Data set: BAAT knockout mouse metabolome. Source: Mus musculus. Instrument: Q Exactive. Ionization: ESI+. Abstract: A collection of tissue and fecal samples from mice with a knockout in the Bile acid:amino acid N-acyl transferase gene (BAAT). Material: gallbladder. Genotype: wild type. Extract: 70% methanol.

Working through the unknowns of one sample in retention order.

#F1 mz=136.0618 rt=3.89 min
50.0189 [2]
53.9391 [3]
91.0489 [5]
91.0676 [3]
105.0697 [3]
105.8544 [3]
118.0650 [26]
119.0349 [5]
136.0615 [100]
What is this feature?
The ion is C5H6N5+.

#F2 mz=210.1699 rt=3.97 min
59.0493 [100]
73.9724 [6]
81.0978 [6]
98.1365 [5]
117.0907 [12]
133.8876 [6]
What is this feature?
Best ion formula, uncertain: C9H24NO4+.
Peaks:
59.0493 = C3H7O+
117.0907 = C6H13O2+ (loss of C3H11NO2)

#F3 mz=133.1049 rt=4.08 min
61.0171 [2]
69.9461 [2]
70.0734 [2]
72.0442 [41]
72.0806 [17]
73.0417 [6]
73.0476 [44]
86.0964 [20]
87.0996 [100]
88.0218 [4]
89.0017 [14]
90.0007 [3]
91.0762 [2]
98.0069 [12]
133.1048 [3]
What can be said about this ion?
The ion is C6H14NO2+. The selected precursor is its M+1 isotope peak.

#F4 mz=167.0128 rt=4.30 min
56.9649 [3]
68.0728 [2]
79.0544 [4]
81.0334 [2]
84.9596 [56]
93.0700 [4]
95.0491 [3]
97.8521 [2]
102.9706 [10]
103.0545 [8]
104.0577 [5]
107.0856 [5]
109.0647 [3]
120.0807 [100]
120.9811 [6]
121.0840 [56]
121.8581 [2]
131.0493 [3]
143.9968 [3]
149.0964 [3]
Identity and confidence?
Likely calcium adduct ion: CaC5H7N2O2+. This scan alone may not settle the call.

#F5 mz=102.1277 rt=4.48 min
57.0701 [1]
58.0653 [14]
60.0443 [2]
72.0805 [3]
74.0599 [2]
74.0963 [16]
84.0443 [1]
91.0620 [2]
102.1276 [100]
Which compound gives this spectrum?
[M+H]+ of C6H15N; best candidate, uncertain: Triethylamine, CCN(CC)CC. Likely class: Organonitrogen compounds.
Peaks:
57.0701 = C4H9+ (loss of C2H7N)
58.0653 = C3H8N+ (loss of C3H8)
72.0805 = C4H10N+ (loss of C2H6)
74.0963 = C4H12N+ (loss of C2H4)
102.1276 = C6H16N+ (precursor)
Candidates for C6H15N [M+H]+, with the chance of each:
0.54 Triethylamine, CCN(CC)CC
0.46 not listed

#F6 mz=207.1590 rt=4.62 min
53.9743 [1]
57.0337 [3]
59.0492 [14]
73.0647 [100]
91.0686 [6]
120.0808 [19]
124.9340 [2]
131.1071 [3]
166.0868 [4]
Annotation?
Candidate ion formulas, none certain: C10H23O4+, score 0.74. The first would be C10H22O4 as [M+H]+. If C10H23O4+: peaks explained: 73.0647 C4H9O+, 59.0492 C3H7O+.

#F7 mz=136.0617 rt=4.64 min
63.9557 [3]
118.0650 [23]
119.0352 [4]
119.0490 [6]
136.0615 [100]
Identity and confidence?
Best ion formula, uncertain: C5H6N5+.

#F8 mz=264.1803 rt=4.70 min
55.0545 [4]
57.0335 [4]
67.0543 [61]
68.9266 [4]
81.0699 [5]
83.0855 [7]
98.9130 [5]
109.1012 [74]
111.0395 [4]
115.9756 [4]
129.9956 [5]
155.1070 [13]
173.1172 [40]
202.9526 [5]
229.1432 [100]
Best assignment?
Tentatively the lipid MG 9:1;O (C12H22O5, [M+NH4]+).
Peaks:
55.0545 = C4H7+
57.0335 = C3H5O+
67.0543 = C5H7+
81.0699 = C6H9+
83.0855 = C6H11+
109.1012 = C8H13+
155.1070 = C9H15O2+
173.1172 = C9H17O3+ (loss of C3H9NO2)
229.1432 = C12H21O4+ (loss of H2O + NH3)

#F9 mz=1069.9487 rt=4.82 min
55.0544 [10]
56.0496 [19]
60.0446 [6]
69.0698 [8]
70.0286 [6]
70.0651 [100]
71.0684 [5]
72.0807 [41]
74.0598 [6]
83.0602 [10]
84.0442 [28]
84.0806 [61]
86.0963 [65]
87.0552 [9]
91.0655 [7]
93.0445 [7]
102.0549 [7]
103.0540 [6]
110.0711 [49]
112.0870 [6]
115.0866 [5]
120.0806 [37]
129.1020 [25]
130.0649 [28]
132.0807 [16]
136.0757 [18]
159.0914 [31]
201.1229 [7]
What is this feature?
Low-mass fragments fit 159.0914 C10H11N2+, 136.0757 C8H10NO+, 132.0807 C9H10N+, 130.0649 C9H8N+, 129.1020 C6H13N2O+, 120.0806 C8H10N+, 115.0866 C5H11N2O+, 112.0870 C5H10N3+, 110.0711 C5H8N3+, 103.0540 C8H7+, 102.0549 C4H8NO2+, 93.0445 C5H5N2+, 87.0552 C3H7N2O+, 86.0963 C5H12N+, 84.0806 C5H10N+, 84.0442 C4H6NO+, 83.0602 C4H7N2+, 74.0598 C3H8NO+, 72.0807 C4H10N+, 70.0651 C4H8N+, 70.0286 C3H4NO+, 69.0698 C5H9+, 60.0446 C2H6NO+, 56.0496 C3H6N+, 55.0544 C4H7+.

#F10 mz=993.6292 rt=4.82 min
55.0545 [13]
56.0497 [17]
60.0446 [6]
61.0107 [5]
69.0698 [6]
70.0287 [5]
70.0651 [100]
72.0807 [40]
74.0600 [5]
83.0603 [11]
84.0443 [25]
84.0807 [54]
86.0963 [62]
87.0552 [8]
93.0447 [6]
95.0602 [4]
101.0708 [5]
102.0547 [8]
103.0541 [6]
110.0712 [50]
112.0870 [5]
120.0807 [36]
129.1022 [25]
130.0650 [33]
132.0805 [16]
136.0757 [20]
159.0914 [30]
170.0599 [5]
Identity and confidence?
Low-mass fragments fit 159.0914 C10H11N2+, 136.0757 C8H10NO+, 132.0805 C9H10N+, 130.0650 C9H8N+, 129.1022 C6H13N2O+, 120.0807 C8H10N+, 112.0870 C5H10N3+, 110.0712 C5H8N3+, 103.0541 C8H7+, 102.0547 C4H8NO2+, 101.0708 C4H9N2O+, 93.0447 C5H5N2+, 87.0552 C3H7N2O+, 86.0963 C5H12N+, 84.0807 C5H10N+, 84.0443 C4H6NO+, 83.0603 C4H7N2+, 74.0600 C3H8NO+, 72.0807 C4H10N+, 70.0651 C4H8N+, 70.0287 C3H4NO+, 69.0698 C5H9+, 60.0446 C2H6NO+, 56.0497 C3H6N+, 55.0545 C4H7+.

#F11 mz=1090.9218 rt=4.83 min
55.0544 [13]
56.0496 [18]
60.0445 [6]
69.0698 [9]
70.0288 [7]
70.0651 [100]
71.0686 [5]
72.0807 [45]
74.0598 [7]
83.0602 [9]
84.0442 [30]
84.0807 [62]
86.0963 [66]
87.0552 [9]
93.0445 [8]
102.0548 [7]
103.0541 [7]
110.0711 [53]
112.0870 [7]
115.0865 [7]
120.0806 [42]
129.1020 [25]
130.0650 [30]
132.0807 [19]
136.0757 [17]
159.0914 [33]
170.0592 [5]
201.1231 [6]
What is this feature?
Low-mass fragments fit 159.0914 C10H11N2+, 136.0757 C8H10NO+, 132.0807 C9H10N+, 130.0650 C9H8N+, 129.1020 C6H13N2O+, 120.0806 C8H10N+, 115.0865 C5H11N2O+, 112.0870 C5H10N3+, 110.0711 C5H8N3+, 103.0541 C8H7+, 102.0548 C4H8NO2+, 93.0445 C5H5N2+, 87.0552 C3H7N2O+, 86.0963 C5H12N+, 84.0807 C5H10N+, 84.0442 C4H6NO+, 83.0602 C4H7N2+, 74.0598 C3H8NO+, 72.0807 C4H10N+, 70.0651 C4H8N+, 70.0288 C3H4NO+, 69.0698 C5H9+, 60.0445 C2H6NO+, 56.0496 C3H6N+, 55.0544 C4H7+.

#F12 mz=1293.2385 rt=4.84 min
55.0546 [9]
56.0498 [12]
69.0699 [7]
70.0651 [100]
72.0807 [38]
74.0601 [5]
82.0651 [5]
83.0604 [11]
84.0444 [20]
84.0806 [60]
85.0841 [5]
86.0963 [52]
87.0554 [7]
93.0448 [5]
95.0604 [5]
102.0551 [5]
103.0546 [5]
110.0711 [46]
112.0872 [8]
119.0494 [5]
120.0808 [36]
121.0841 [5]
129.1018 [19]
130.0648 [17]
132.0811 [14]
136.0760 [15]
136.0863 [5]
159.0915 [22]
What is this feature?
Low-mass fragments fit 159.0915 C10H11N2+, 136.0863 C7H10N3+, 136.0760 C8H10NO+, 132.0811 C9H10N+, 130.0648 C9H8N+, 129.1018 C6H13N2O+, 120.0808 C8H10N+, 112.0872 C5H10N3+, 110.0711 C5H8N3+, 93.0448 C5H5N2+, 87.0554 C3H7N2O+, 86.0963 C5H12N+, 84.0806 C5H10N+, 84.0444 C4H6NO+, 83.0604 C4H7N2+, 72.0807 C4H10N+, 70.0651 C4H8N+, 69.0699 C5H9+, 56.0498 C3H6N+, 55.0546 C4H7+.

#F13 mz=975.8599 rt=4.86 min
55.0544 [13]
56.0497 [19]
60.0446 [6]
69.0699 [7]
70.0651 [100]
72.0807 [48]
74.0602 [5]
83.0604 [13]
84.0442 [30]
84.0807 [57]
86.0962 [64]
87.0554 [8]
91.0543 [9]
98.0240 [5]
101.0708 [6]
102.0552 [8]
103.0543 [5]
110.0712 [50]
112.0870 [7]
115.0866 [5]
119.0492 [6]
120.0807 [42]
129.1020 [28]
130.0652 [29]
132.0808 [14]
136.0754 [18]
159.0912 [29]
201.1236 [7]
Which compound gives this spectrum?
Low-mass fragments fit 159.0912 C10H11N2+, 136.0754 C8H10NO+, 132.0808 C9H10N+, 130.0652 C9H8N+, 129.1020 C6H13N2O+, 120.0807 C8H10N+, 115.0866 C5H11N2O+, 112.0870 C5H10N3+, 110.0712 C5H8N3+, 102.0552 C4H8NO2+, 101.0708 C4H9N2O+, 91.0543 C7H7+, 87.0554 C3H7N2O+, 86.0962 C5H12N+, 84.0807 C5H10N+, 84.0442 C4H6NO+, 83.0604 C4H7N2+, 74.0602 C3H8NO+, 72.0807 C4H10N+, 70.0651 C4H8N+, 69.0699 C5H9+, 60.0446 C2H6NO+, 56.0497 C3H6N+, 55.0544 C4H7+.

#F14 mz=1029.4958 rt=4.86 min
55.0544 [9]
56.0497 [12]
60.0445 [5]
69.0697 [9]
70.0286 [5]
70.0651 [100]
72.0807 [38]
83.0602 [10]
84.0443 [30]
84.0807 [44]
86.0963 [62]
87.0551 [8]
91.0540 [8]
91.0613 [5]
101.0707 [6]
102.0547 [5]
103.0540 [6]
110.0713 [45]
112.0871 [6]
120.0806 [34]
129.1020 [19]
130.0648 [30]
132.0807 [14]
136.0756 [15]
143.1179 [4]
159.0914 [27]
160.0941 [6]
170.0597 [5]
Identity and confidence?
Low-mass fragments fit 159.0914 C10H11N2+, 136.0756 C8H10NO+, 132.0807 C9H10N+, 130.0648 C9H8N+, 129.1020 C6H13N2O+, 120.0806 C8H10N+, 112.0871 C5H10N3+, 110.0713 C5H8N3+, 103.0540 C8H7+, 101.0707 C4H9N2O+, 91.0540 C7H7+, 87.0551 C3H7N2O+, 86.0963 C5H12N+, 84.0807 C5H10N+, 84.0443 C4H6NO+, 83.0602 C4H7N2+, 72.0807 C4H10N+, 70.0651 C4H8N+, 70.0286 C3H4NO+, 69.0697 C5H9+, 60.0445 C2H6NO+, 56.0497 C3H6N+, 55.0544 C4H7+.

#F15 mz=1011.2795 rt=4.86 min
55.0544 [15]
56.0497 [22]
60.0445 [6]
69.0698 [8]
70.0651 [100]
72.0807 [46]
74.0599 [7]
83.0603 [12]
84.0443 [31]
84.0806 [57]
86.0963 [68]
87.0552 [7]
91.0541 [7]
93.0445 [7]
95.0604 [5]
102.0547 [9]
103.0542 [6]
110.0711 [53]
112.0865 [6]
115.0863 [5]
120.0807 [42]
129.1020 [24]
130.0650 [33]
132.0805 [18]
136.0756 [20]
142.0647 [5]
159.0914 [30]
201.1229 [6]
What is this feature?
Low-mass fragments fit 159.0914 C10H11N2+, 136.0756 C8H10NO+, 132.0805 C9H10N+, 130.0650 C9H8N+, 129.1020 C6H13N2O+, 120.0807 C8H10N+, 112.0865 C5H10N3+, 110.0711 C5H8N3+, 103.0542 C8H7+, 102.0547 C4H8NO2+, 95.0604 C5H7N2+, 93.0445 C5H5N2+, 91.0541 C7H7+, 87.0552 C3H7N2O+, 86.0963 C5H12N+, 84.0806 C5H10N+, 84.0443 C4H6NO+, 83.0603 C4H7N2+, 74.0599 C3H8NO+, 72.0807 C4H10N+, 70.0651 C4H8N+, 69.0698 C5H9+, 60.0445 C2H6NO+, 56.0497 C3H6N+, 55.0544 C4H7+.
